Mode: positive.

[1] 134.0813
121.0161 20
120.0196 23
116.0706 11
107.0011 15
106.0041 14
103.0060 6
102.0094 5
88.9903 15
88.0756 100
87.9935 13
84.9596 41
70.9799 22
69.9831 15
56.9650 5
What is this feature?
C5H12NO3+; most likely C5H11NO3 as [M+H]+. No structure assigned. Some main peaks are unassigned, so the spectrum may be mixed. Retention 15.9 min.

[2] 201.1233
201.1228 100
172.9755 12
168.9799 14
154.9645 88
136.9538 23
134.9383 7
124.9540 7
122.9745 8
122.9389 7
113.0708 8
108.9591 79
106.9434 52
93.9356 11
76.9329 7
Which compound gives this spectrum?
Likely inorganic or metal-containing ion. (p = 0.80). Retention 16.0 min.

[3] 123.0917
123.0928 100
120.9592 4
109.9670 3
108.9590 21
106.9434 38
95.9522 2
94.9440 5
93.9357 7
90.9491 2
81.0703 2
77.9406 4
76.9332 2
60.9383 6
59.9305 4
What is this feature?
Tentative composition C7H11N2+. This spectrum alone may not be enough to confirm it. Retention 16.0 min.

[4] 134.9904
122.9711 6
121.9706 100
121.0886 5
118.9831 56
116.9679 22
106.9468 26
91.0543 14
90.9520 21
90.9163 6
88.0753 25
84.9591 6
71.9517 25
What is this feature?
Likely inorganic or metal-containing ion. (p = 0.80). Retention 16.0 min.

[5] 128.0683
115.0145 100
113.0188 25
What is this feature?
The ion is C4H11NNaO2+. This ion alone may not settle the call. Some main peaks are unassigned, so the spectrum may be mixed. Retention 16.0 min.

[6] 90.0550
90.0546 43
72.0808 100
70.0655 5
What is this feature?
The ion is C3H8NO2+. Retention 16.0 min.

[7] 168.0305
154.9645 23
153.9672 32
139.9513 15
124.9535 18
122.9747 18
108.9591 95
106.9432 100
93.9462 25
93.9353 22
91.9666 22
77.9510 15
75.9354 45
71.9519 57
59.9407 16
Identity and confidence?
Likely inorganic or metal-containing ion. (p = 0.80). Retention 16.0 min.

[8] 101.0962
101.0958 28 precursor
87.0676 4
69.0699 33 C5H9+ (loss of CH4O)
59.0493 100 C3H7O+ (loss of C3H6)
What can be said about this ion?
C6H13O+; most likely C6H12O as [M+H]+. No structure assigned. (p = 0.86). Retention 16.0 min.
Structure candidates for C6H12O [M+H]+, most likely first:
- Methyl isobutyl ketone, CC(=O)CC(C)C 0.30
- 1-methoxypent-1-ene, CCCC=COC 0.21
- 1-methoxy-3-methylbut-1-ene, COC=CC(C)C 0.07
- none of these 0.42

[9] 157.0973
157.1005 86
141.0008 88
139.0753 55
111.0801 63
102.0911 76 C5H12NO+ (loss of C2HNO)
100.0755 74 C5H10NO+ (loss of C2H3NO)
97.0648 100 C6H9O+ (loss of CH4N2O)
95.0487 69 C6H7O+ (loss of CH6N2O)
93.0703 44
84.0807 47 C5H10N+ (loss of C2H3NO2)
69.0700 75 C5H9+ (loss of C2H4N2O2)
53.0387 47 C4H5+
What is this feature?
Tentatively ectylurea, CC=C(CC)C(=O)NC(N)=O (C7H12N2O2, [M+H]+). (p = 0.59). Retention 16.0 min.
Structure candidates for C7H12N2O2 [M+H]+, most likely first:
- ectylurea, CC=C(CC)C(=O)NC(N)=O 0.59
- pentyl 2-diazoacetate, CCCCCOC(=O)C=[N+]=[N-] 0.09
- none of these 0.32

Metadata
Source: Mus musculus
MS platform: Q Exactive HF
Study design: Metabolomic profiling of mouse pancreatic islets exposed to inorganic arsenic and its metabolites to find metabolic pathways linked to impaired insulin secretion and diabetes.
Run details: material: pancreatic islets
Data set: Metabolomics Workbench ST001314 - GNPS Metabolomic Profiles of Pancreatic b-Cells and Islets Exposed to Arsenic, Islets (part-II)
